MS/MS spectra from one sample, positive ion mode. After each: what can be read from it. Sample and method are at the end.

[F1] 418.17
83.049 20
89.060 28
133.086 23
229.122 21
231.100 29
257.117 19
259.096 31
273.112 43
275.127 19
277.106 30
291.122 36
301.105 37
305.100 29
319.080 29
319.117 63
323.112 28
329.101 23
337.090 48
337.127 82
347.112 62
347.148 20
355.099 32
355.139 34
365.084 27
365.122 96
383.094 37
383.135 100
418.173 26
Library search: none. No formula scored well. By mass alone: 89.060 C4H9O2+, 83.049 C5H7O+. RT = 3.3 min

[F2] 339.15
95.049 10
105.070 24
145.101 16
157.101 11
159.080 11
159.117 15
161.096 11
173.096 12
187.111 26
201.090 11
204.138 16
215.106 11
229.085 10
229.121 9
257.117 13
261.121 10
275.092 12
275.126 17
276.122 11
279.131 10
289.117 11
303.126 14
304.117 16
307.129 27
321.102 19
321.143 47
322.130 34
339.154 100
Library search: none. No formula scored well. By mass alone: 159.117 C12H15+, 157.101 C12H13+, 105.070 C8H9+, 95.049 C6H7O+. RT = 3.3 min

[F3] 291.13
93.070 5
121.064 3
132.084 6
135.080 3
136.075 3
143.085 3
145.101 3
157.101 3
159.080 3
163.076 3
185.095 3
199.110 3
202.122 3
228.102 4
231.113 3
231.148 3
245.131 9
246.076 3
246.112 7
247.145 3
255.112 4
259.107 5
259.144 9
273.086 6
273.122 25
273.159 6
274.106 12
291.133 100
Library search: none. No formula scored well. By mass alone: 136.075 C8H10NO+, 135.080 C9H11O+, 93.070 C7H9+. RT = 3.4 min

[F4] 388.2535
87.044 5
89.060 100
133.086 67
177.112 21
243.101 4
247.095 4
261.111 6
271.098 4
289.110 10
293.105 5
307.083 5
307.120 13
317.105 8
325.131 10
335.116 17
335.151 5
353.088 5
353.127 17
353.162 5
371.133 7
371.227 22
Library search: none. No formula scored well. By mass alone: 89.060 C4H9O2+. RT = 3.4 min

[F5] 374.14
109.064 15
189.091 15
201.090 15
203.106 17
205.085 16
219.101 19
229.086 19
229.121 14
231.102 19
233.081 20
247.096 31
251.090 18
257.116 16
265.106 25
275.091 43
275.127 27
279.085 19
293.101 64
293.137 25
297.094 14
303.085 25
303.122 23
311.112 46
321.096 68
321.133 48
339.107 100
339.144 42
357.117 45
Reads as calcium adduct ion (CaC16H29NO4Cl+). Confidence 0.71. RT = 3.4 min

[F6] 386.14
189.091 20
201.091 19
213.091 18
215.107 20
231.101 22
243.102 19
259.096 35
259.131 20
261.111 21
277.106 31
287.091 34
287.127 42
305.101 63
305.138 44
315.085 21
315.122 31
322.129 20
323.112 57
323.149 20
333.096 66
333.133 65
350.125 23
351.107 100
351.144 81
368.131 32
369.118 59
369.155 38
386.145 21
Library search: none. No formula scored well. RT = 3.4 min

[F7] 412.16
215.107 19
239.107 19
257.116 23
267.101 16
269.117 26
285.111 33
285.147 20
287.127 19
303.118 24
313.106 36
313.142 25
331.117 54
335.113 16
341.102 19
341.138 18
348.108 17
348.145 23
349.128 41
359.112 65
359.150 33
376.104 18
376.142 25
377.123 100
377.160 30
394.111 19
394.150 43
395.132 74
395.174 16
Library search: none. No formula scored well. RT = 3.4 min

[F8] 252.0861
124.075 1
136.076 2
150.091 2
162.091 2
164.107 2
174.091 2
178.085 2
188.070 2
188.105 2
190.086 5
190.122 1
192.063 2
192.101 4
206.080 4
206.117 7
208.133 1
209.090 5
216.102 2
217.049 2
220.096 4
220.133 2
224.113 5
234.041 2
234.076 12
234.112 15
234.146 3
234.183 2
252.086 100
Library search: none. No formula scored well. By mass alone: 164.107 C10H14NO+, 150.091 C9H12NO+, 136.076 C8H10NO+, 124.075 C7H10NO+. RT = 3.4 min
